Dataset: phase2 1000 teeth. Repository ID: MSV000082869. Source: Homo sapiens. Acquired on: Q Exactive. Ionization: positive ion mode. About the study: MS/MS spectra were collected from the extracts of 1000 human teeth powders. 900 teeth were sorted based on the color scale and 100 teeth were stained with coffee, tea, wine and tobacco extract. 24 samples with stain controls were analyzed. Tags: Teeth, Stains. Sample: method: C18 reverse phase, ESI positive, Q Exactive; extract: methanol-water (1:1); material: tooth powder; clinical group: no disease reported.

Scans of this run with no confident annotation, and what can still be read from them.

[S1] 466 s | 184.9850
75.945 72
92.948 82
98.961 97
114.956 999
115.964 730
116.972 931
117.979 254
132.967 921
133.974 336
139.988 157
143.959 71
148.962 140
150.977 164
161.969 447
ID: Reads as inorganic or metal-containing ion. Confidence 0.80.

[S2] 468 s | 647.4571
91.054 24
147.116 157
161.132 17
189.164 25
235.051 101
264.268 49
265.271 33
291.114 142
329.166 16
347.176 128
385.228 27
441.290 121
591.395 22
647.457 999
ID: [M+H]+ of C42H63O3P; best candidate, uncertain: Irgafos 168, CC(C)(C)c1ccc(OP(Oc2ccc(C(C)(C)C)cc2C(C)(C)C)Oc2ccc(C(C)(C)C)cc2C(C)(C)C)c(C(C)(C)C)c1. Likely class: Benzene and substituted derivatives. Confidence 0.61.
Chance of each structure for C42H63O3P [M+H]+: Irgafos 168, CC(C)(C)c1ccc(OP(Oc2ccc(C(C)(C)C)cc2C(C)(C)C)Oc2ccc(C(C)(C)C)cc2C(C)(C)C)c(C(C)(C)C)c1: 61%; tris(3,5-ditert-butylphenyl) phosphite, CC(C)(C)c1cc(OP(Oc2cc(C(C)(C)C)cc(C(C)(C)C)c2)Oc2cc(C(C)(C)C)cc(C(C)(C)C)c2)cc(C(C)(C)C)c1: 4%; not listed: 35%
Peaks: m/z 91.054 C7H7+; m/z 147.116 C11H15+; m/z 161.132 C12H17+; m/z 189.164 C14H21+; m/z 235.051 C12H12O3P+; m/z 291.114 C16H20O3P+; m/z 347.176 C20H28O3P+; m/z 591.395 C38H56O3P+ loss of C4H8; m/z 647.457 C42H64O3P+ (precursor)

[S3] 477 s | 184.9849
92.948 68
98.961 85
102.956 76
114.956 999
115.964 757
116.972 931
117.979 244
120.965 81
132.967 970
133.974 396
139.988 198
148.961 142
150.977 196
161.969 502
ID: Reads as inorganic or metal-containing ion. Confidence 0.80.

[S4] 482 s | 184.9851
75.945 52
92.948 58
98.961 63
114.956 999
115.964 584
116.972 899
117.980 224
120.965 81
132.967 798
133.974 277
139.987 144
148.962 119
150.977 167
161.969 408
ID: Reads as inorganic or metal-containing ion. Confidence 0.80.

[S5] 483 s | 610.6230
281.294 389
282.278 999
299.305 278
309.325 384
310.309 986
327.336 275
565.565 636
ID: Candidate ion formulas, none certain: C38H80N3O2+, score 0.81. If right, neutral C38H79N3O2, [M+H]+. Assuming C38H80N3O2+: fragment formulas: 565.565 C36H73N2O2+, 327.336 C20H43N2O+, 310.309 C20H40NO+, 309.325 C20H41N2+, 299.305 C18H39N2O+, 282.278 C18H36NO+, 281.294 C18H37N2+. Precursor loses C2H7N to 565.565.

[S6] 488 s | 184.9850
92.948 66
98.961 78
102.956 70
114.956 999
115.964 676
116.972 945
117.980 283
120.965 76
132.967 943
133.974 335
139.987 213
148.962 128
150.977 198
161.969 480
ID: Reads as inorganic or metal-containing ion. Confidence 0.80.

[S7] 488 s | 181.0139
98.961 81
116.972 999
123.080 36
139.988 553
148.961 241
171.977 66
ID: Reads as inorganic or metal-containing ion. Confidence 0.80.

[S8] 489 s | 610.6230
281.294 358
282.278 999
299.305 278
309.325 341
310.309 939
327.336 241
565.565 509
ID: Candidate ion formulas, none certain: C38H80N3O2+, score 0.81. If right, neutral C38H79N3O2, [M+H]+. Assuming C38H80N3O2+: main product ions: 565.565 C36H73N2O2+, 327.336 C20H43N2O+, 310.309 C20H40NO+, 309.325 C20H41N2+, 299.305 C18H39N2O+, 282.278 C18H36NO+, 281.294 C18H37N2+. Precursor loses C2H7N to 565.565.

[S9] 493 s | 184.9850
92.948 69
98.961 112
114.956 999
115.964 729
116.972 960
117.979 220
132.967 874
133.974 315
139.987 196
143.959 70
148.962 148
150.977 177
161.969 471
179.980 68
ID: Reads as inorganic or metal-containing ion. Confidence 0.80.

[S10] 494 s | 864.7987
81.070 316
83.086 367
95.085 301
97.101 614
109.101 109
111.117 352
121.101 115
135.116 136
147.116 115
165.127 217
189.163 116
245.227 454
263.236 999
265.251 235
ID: Ion formula probably C54H106NO6+.
Peaks: m/z 81.070 C6H9+; m/z 83.086 C6H11+; m/z 95.085 C7H11+; m/z 97.101 C7H13+; m/z 109.101 C8H13+; m/z 111.117 C8H15+; m/z 121.101 C9H13+; m/z 135.116 C10H15+; m/z 147.116 C11H15+; m/z 165.127 C11H17O+; m/z 189.163 C14H21+; m/z 245.227 C18H29+; m/z 263.236 C18H31O+; m/z 265.251 C18H33O+

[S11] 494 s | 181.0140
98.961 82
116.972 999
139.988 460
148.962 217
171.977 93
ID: Reads as inorganic or metal-containing ion. Confidence 0.80.

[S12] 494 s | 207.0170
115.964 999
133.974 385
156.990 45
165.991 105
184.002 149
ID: Reads as inorganic or metal-containing ion. A better scan would help confirm this. Confidence 0.78.

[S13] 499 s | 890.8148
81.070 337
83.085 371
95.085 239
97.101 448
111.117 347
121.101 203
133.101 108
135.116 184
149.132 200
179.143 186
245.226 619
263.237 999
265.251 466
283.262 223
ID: Ion formula probably C56H108NO6+.
Peaks: m/z 81.070 C6H9+; m/z 83.085 C6H11+; m/z 95.085 C7H11+; m/z 97.101 C7H13+; m/z 111.117 C8H15+; m/z 121.101 C9H13+; m/z 133.101 C10H13+; m/z 135.116 C10H15+; m/z 149.132 C11H17+; m/z 179.143 C12H19O+; m/z 245.226 C18H29+; m/z 263.237 C18H31O+; m/z 265.251 C18H33O+; m/z 283.262 C18H35O2+

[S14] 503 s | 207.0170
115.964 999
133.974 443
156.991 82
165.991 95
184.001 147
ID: Reads as inorganic or metal-containing ion. A better scan would help confirm this. Confidence 0.78.

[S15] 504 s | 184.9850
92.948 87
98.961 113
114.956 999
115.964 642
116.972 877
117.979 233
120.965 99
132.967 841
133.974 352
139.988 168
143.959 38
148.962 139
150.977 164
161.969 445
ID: Reads as inorganic or metal-containing ion. Confidence 0.80.

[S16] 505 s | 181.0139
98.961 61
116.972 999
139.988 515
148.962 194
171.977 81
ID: Reads as inorganic or metal-containing ion. Confidence 0.80.

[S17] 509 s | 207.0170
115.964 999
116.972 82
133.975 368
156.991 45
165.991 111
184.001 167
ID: Reads as inorganic or metal-containing ion. A better scan would help confirm this. Confidence 0.78.

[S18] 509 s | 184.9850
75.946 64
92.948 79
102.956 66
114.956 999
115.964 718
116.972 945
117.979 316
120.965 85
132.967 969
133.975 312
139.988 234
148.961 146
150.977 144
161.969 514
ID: Reads as inorganic or metal-containing ion. Confidence 0.80.

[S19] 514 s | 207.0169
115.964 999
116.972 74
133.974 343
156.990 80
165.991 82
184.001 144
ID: Reads as inorganic or metal-containing ion. A better scan would help confirm this. Confidence 0.78.

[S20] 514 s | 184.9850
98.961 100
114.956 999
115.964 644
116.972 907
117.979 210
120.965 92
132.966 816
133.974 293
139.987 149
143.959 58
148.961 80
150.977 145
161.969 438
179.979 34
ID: Reads as inorganic or metal-containing ion. Confidence 0.80.

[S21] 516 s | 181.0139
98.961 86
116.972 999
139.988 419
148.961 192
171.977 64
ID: Reads as inorganic or metal-containing ion. Confidence 0.80.

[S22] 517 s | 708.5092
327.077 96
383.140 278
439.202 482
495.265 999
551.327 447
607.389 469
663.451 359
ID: Ion formula probably C45H71ClNO3+. A better scan would help confirm this. Confidence 0.71.
Peaks: m/z 327.077 C19H16ClO3+; m/z 383.140 C23H24ClO3+; m/z 439.202 C27H32ClO3+; m/z 495.265 C31H40ClO3+; m/z 551.327 C35H48ClO3+; m/z 607.389 C39H56ClO3+; m/z 663.451 C43H64ClO3+ loss of C2H7N

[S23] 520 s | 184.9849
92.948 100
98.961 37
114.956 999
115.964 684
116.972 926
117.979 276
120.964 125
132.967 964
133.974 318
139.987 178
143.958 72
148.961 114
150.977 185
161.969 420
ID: Reads as inorganic or metal-containing ion. Confidence 0.80.

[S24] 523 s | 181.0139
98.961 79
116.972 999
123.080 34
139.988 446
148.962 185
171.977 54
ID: Reads as inorganic or metal-containing ion. Confidence 0.80.

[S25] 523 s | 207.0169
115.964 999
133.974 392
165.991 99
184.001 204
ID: Reads as inorganic or metal-containing ion. A better scan would help confirm this. Confidence 0.78.

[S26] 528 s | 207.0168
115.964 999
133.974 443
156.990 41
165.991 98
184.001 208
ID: Reads as inorganic or metal-containing ion. A better scan would help confirm this. Confidence 0.75.

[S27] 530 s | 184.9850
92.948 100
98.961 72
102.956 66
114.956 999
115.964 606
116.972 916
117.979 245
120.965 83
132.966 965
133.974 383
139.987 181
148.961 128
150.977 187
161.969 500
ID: Reads as inorganic or metal-containing ion. Confidence 0.80.

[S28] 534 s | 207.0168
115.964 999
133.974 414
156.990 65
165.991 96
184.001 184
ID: Reads as inorganic or metal-containing ion. A better scan would help confirm this. Confidence 0.78.

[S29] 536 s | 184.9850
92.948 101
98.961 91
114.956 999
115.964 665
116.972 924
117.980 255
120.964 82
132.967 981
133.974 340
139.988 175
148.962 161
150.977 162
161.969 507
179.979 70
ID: Reads as inorganic or metal-containing ion. Confidence 0.80.
